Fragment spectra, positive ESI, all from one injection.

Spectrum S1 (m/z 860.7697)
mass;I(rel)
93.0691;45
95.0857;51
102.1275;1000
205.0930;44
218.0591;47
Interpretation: Ion formula probably C54H102NO6+. Confidence 0.89. tR 1195 s. Energy setting: 30.
Annotated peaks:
93.0691: C7H9+
95.0857: C7H11+

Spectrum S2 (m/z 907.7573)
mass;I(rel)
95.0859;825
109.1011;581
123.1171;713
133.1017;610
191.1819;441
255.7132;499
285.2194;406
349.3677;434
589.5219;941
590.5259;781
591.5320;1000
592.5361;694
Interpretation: Composition C58H100NO6+; not identified further. Class: Glycerolipids. The selected precursor is its M+1 isotope peak. Confidence 0.91. tR 1195 s. Energy setting: 30.

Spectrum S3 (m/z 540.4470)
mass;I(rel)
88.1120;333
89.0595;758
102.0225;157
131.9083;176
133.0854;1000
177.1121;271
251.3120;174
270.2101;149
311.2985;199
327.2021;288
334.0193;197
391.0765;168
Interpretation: Ion formula probably C28H62NO8+. Class: Organooxygen compounds. Confidence 0.69. tR 1196 s. Energy setting: 30.

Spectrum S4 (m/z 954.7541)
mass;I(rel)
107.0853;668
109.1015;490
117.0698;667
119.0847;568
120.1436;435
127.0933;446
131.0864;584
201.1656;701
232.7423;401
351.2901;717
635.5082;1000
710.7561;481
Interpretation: Composition C62H100NO6+; not identified further. tR 1197 s. Energy setting: 30.

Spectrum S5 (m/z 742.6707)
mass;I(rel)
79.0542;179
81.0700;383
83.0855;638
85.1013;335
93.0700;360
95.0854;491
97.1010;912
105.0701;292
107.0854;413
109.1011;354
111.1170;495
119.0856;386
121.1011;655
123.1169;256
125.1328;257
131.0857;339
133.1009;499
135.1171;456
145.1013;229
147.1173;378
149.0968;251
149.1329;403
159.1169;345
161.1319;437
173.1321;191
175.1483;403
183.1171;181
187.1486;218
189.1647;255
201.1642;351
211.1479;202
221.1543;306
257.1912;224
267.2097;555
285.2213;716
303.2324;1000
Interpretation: Likely formula C48H84O4 ([M+NH4]+, ion C48H88NO4+). Confidence 0.87. tR 1198 s. Energy setting: 30.
Annotated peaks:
79.0542: C6H7+
81.0700: C6H9+
83.0855: C6H11+
85.1013: C6H13+
93.0700: C7H9+
95.0854: C7H11+
97.1010: C7H13+
105.0701: C8H9+
107.0854: C8H11+
109.1011: C8H13+
111.1170: C8H15+
119.0856: C9H11+
121.1011: C9H13+
123.1169: C9H15+
125.1328: C9H17+
131.0857: C10H11+
133.1009: C10H13+
135.1171: C10H15+
145.1013: C11H13+
147.1173: C11H15+
149.0968: C10H13O+
149.1329: C11H17+
159.1169: C12H15+
161.1319: C12H17+
173.1321: C13H17+
175.1483: C13H19+
183.1171: C14H15+
187.1486: C14H19+
201.1642: C15H21+
211.1479: C16H19+
267.2097: C20H27+
285.2213: C20H29O+

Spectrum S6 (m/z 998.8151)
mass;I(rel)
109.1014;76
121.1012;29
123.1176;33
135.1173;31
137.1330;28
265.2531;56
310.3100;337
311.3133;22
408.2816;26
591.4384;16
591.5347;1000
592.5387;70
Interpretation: Likely formula C58H112NO9P ([M+H]+, ion C58H113NO9P+). Confidence 0.96. tR 1198 s. Energy setting: 30.
Annotated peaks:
109.1014: C8H13+
265.2531: C18H33O+
310.3100: C20H40NO+
591.5347: C38H71O4+
Structure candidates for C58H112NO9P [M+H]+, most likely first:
0.11 CCCCCCCCC=CCCCCCCCC(=O)OC(COC(=O)CCCCCCCCCCCCCCCC)COP(=O)(O)OCCNC(=O)CCCCCCCCCCCCCCCCC
0.08 CCCCCCCCC=CCCCCCCCC(=O)OCC(COP(=O)(O)OCCNC(=O)CCCCCCCCCCCCCCCCC)OC(=O)CCCCCCCCCCCCCCCC
0.81 something else

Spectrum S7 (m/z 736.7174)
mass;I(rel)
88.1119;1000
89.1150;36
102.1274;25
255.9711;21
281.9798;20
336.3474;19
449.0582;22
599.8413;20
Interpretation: Ion formula probably C47H94NO4+. Confidence 0.57. tR 1198 s. Energy setting: 30.

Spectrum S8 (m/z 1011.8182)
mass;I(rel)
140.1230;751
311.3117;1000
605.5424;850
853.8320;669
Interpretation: Composition C59H113NO9P+; not identified further. The selected precursor is its M+1 isotope peak. tR 1200 s. Energy setting: 30.

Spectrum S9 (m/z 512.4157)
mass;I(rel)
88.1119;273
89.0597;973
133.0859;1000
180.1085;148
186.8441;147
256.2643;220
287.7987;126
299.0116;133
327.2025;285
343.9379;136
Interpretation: Ion formula probably C26H58NO8+. A better scan would help confirm this. Confidence 0.75. tR 1201 s. Energy setting: 30.
Annotated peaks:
89.0597: C4H9O2+
133.0859: C6H13O3+

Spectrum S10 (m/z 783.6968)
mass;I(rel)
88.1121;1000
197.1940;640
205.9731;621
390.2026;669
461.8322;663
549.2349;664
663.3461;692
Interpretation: Ion formula probably C50H91N2O4+. This ion alone may not settle the call. tR 1201 s. Energy setting: 30.

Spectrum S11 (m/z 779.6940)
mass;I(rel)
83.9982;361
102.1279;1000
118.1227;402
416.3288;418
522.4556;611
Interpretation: Composition C48H92NO6+; not identified further. The selected precursor is its M+1 isotope peak. Confidence 0.94. tR 1202 s. Energy setting: 30.

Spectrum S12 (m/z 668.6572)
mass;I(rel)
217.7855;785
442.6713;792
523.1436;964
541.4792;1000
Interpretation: Ion formula probably C42H86NO4+. A better scan would help confirm this. Some main peaks are unassigned, so the spectrum may be mixed. tR 1202 s. Energy setting: 30.

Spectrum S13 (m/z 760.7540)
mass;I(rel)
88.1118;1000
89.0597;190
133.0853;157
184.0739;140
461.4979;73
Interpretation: Low-mass fragments fit 133.0853 C6H13O3+, 89.0597 C4H9O2+, 88.1118 C5H14N+. Commonly read as 133.0853 (polyethylene glycol unit), 89.0597 (polyethylene glycol unit), though other structures fit. tR 1202 s. Energy setting: 30.

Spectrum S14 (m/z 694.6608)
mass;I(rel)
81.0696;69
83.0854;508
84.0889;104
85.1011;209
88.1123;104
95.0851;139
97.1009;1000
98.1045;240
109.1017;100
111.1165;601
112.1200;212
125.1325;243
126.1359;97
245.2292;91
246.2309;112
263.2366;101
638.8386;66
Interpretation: Ion formula probably C44H86NO4+. The selected precursor is its M+2 isotope peak. Confidence 0.63. tR 1203 s. Energy setting: 30.

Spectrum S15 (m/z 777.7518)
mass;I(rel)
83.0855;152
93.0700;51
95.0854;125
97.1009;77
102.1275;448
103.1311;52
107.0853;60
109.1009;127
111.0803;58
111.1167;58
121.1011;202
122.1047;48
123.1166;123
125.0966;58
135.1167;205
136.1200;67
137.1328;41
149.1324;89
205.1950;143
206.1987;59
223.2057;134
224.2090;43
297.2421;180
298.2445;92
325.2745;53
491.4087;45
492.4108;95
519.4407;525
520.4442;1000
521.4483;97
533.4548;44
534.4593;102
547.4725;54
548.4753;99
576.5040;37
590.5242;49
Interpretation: Low-mass fragments fit 149.1324 C11H17+, 135.1167 C10H15+, 123.1166 C9H15+, 121.1011 C9H13+, 111.1167 C8H15+, 111.0803 C7H11O+, 109.1009 C8H13+, 107.0853 C8H11+, 102.1275 C6H16N+, 97.1009 C7H13+, 95.0854 C7H11+, 93.0700 C7H9+, 83.0855 C6H11+. The spectrum may be mixed. tR 1203 s. Energy setting: 30.

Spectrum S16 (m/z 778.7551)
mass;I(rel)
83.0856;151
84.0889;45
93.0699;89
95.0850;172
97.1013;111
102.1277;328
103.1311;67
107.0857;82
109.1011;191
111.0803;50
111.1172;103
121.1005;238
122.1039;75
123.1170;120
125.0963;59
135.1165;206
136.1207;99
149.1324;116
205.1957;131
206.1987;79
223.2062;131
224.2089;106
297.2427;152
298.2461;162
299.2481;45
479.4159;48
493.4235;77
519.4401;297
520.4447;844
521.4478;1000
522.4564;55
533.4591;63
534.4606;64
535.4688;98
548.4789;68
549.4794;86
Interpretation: Low-mass fragments fit 149.1324 C11H17+, 135.1165 C10H15+, 125.0963 C8H13O+, 123.1170 C9H15+, 121.1005 C9H13+, 111.0803 C7H11O+, 109.1011 C8H13+, 107.0857 C8H11+, 102.1277 C6H16N+, 97.1013 C7H13+, 95.0850 C7H11+, 93.0699 C7H9+, 83.0856 C6H11+. The spectrum may be mixed. tR 1203 s. Energy setting: 30.

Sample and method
Instrument: Thermo Orbitrap ID-X Tribrid
Method: positive mode lipidomics, C18
Run type: pooled QC
Run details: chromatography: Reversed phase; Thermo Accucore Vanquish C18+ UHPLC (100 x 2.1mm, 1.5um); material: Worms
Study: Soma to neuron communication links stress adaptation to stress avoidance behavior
